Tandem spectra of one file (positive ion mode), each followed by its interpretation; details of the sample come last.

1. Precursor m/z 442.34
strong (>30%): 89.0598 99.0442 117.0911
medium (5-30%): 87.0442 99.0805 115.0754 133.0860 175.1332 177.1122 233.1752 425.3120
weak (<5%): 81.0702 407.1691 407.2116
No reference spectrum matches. Formula: undetermined. Fragments with one fitting formula: 133.0860 C6H13O3+, 117.0911 C6H13O2+, 115.0754 C6H11O2+, 99.0805 C6H11O+, 99.0442 C5H7O2+, 89.0598 C4H9O2+, 87.0442 C4H7O2+. Possible markers: 133.0860 (polyethylene glycol unit), 89.0598 (polyethylene glycol unit). Observed at 431 s.

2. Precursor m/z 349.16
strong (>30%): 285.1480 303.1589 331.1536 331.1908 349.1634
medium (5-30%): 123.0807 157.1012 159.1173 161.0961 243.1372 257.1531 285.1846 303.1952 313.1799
Likely calcium adduct ion: CaC14H31NO4S+. Estimated probability 0.56. Observed at 436 s.

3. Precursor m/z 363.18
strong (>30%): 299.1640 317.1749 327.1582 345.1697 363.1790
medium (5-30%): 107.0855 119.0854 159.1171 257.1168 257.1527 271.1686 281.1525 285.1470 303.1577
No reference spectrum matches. Formula: undetermined. Fragments with one fitting formula: 159.1171 C12H15+, 119.0854 C9H11+, 107.0855 C8H11+. Observed at 440 s.

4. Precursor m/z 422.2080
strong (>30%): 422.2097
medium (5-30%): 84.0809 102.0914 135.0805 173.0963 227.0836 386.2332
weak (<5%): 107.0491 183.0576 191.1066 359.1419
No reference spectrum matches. Formula: undetermined. Fragments with one fitting formula: 135.0805 C9H11O+, 107.0491 C7H7O+, 102.0914 C5H12NO+, 84.0809 C5H10N+. Possible markers: 84.0809 (lysine or pipecolate immonium). Observed at 441 s.

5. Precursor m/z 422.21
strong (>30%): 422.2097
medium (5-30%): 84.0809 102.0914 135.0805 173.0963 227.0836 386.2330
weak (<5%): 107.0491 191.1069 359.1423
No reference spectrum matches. Formula: undetermined. Fragments with one fitting formula: 135.0805 C9H11O+, 107.0491 C7H7O+, 102.0914 C5H12NO+, 84.0809 C5H10N+. Possible markers: 84.0809 (lysine or pipecolate immonium). Observed at 442 s.

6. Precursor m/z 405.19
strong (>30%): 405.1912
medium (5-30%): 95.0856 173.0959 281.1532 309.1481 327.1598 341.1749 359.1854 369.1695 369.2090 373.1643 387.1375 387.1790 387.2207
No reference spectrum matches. Formula: undetermined. Fragments with one fitting formula: 95.0856 C7H11+. Observed at 442 s.

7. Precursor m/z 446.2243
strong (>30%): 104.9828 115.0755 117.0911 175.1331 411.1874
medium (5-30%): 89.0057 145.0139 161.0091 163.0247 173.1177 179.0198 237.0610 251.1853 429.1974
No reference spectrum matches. Formula: undetermined. Fragments with one fitting formula: 173.1177 C9H17O3+, 117.0911 C6H13O2+, 115.0755 C6H11O2+. Observed at 445 s.

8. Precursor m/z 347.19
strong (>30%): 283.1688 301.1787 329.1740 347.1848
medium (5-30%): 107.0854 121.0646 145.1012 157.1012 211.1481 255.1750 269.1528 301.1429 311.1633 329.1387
Likely calcium adduct ion: CaC16H34NO2Cl+. Estimated probability 0.62. Observed at 448 s.

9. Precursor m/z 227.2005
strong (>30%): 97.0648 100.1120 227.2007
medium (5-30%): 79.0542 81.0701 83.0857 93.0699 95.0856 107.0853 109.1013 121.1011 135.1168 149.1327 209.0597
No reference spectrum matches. Formula: undetermined. Fragments with one fitting formula: 109.1013 C8H13+, 97.0648 C6H9O+, 95.0856 C7H11+, 83.0857 C6H11+, 81.0701 C6H9+. Observed at 451 s.

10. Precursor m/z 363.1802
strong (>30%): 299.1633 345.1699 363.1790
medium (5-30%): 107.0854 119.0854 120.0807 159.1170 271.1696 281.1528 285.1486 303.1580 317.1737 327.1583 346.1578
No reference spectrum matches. Formula: undetermined. Fragments with one fitting formula: 159.1170 C12H15+, 120.0807 C8H10N+, 119.0854 C9H11+, 107.0854 C8H11+. Possible markers: 120.0807 (phenylalanine immonium). Observed at 455 s.

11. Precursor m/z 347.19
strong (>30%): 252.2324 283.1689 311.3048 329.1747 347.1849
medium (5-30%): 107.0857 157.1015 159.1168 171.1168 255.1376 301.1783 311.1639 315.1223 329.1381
Likely calcium adduct ion: CaC16H34NO2Cl+. Estimated probability 0.51. Observed at 455 s.

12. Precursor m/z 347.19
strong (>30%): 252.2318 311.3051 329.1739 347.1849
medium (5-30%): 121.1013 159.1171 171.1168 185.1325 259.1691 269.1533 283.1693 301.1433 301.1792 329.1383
Likely calcium adduct ion: CaC16H34NO2Cl+. Estimated probability 0.51. Observed at 461 s.

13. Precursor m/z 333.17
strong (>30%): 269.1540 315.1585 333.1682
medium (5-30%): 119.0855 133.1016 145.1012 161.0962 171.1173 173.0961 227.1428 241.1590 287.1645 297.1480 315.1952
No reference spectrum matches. Formula: undetermined. Fragments with one fitting formula: 171.1173 C13H15+, 145.1012 C11H13+, 133.1016 C10H13+, 119.0855 C9H11+. Observed at 463 s.

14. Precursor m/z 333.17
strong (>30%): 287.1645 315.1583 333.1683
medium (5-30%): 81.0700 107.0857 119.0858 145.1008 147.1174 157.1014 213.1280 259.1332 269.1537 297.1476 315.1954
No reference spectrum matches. Formula: undetermined. Fragments with one fitting formula: 157.1014 C12H13+, 147.1174 C11H15+, 145.1008 C11H13+, 119.0858 C9H11+, 107.0857 C8H11+, 81.0700 C6H9+. Observed at 474 s.

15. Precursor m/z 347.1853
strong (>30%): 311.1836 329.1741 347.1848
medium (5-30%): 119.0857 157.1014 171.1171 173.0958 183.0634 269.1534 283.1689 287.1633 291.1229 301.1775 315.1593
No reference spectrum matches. Formula: undetermined. Fragments with one fitting formula: 171.1171 C13H15+, 157.1014 C12H13+, 119.0857 C9H11+. Observed at 484 s.

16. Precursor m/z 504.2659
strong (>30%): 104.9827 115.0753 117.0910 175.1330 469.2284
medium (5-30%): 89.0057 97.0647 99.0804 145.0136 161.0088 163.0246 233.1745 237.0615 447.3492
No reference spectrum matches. Formula: undetermined. Fragments with one fitting formula: 145.0136 C5H5O5+, 117.0910 C6H13O2+, 115.0753 C6H11O2+, 99.0804 C6H11O+, 97.0647 C6H9O+. Observed at 488 s.

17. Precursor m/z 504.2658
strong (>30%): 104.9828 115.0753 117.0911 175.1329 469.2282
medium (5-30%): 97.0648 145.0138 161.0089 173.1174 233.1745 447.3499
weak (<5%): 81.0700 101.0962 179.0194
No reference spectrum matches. Formula: undetermined. Fragments with one fitting formula: 173.1174 C9H17O3+, 145.0138 C5H5O5+, 117.0911 C6H13O2+, 115.0753 C6H11O2+, 97.0648 C6H9O+. Observed at 500 s.

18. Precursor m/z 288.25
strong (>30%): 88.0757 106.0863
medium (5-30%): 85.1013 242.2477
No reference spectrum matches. Formula: undetermined. Fragments with one fitting formula: 88.0757 C4H10NO+, 85.1013 C6H13+. Observed at 527 s.

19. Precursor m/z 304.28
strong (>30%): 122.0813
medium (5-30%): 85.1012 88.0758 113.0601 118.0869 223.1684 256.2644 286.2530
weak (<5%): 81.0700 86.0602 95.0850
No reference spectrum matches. Formula: undetermined. Fragments with one fitting formula: 88.0758 C4H10NO+, 85.1012 C6H13+. Observed at 536 s.

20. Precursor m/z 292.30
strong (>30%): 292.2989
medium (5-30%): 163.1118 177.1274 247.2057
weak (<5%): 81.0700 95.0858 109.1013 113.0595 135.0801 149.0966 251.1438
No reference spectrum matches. Formula: undetermined. Fragments with one fitting formula: 109.1013 C8H13+, 95.0858 C7H11+, 81.0700 C6H9+. Observed at 543 s.

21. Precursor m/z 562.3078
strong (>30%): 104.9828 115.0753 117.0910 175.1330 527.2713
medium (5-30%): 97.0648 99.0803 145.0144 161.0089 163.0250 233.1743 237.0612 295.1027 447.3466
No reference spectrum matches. Formula: undetermined. Fragments with one fitting formula: 117.0910 C6H13O2+, 115.0753 C6H11O2+, 99.0803 C6H11O+, 97.0648 C6H9O+. Observed at 546 s.

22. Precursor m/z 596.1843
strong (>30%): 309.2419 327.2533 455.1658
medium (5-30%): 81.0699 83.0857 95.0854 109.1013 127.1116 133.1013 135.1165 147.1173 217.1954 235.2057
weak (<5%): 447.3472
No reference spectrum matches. Formula: undetermined. Fragments with one fitting formula: 147.1173 C11H15+, 135.1165 C10H15+, 133.1013 C10H13+, 127.1116 C8H15O+, 109.1013 C8H13+, 95.0854 C7H11+, 83.0857 C6H11+, 81.0699 C6H9+. Observed at 548 s.

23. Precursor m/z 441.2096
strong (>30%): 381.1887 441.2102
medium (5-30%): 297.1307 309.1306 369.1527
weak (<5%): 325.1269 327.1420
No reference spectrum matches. Formula: undetermined. Observed at 608 s.

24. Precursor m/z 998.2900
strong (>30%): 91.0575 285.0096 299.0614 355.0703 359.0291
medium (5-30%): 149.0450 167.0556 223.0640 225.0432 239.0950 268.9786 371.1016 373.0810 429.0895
Reads as siloxane background ion. Estimated probability 0.95. Observed at 622 s.

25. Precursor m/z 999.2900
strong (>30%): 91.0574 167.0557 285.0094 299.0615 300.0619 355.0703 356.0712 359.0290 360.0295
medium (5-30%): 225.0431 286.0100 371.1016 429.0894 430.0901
Reads as siloxane background ion. Estimated probability 0.95. Observed at 634 s.

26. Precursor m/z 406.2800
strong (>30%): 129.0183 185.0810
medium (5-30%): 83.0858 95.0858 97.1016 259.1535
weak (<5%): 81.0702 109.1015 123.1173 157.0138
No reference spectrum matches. Formula: undetermined. Fragments with one fitting formula: 129.0183 C5H5O4+, 97.1016 C7H13+, 95.0858 C7H11+, 83.0858 C6H11+. Observed at 639 s.

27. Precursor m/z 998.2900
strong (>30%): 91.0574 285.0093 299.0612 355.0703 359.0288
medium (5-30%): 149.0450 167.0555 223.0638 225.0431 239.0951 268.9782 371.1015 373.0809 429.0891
Reads as siloxane background ion. Estimated probability 0.95. Observed at 640 s.

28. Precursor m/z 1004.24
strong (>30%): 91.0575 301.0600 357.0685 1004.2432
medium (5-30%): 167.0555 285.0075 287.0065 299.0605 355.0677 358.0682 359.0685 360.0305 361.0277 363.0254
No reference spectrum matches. Formula: undetermined. Observed at 641 s.

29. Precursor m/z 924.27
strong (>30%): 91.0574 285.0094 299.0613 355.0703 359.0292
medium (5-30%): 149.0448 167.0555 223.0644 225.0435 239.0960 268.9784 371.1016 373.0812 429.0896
Reads as siloxane background ion. Estimated probability 0.95. Observed at 642 s.

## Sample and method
Source given for the study: environmental samples
Instrument: Q Exactive
Preparation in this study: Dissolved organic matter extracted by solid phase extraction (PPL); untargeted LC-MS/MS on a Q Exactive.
Sample: setting: coral reef incubation experiment; material: coral reef dissolved organic matter (PPL extract); extract: solid phase extraction PPL
Data set: Coral reef DOM - REACTOME Hawaii 2017
Keywords: Coral, Incubation, Marine DOM
MassIVE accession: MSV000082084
